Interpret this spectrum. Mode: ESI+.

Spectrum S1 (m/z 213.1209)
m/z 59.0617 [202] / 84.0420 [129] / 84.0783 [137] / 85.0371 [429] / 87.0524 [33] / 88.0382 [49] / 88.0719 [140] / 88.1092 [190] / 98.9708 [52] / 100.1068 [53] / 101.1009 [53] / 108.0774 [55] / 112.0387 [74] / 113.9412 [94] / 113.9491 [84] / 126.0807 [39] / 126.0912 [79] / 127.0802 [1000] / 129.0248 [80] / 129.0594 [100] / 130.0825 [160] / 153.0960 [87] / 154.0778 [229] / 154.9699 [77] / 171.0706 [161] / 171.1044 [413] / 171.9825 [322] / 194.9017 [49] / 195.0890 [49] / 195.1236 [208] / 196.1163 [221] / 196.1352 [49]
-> Precursor loses C5H7NO3 to 84.0783. Low-mass fragments fit 112.0387 C5H6NO2+. Formula: undetermined. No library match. Elutes at 15 s.

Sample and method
Species: Homo sapiens
Method: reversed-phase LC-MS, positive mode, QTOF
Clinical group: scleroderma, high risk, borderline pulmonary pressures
Treatment: rest
Material: plasma
Title: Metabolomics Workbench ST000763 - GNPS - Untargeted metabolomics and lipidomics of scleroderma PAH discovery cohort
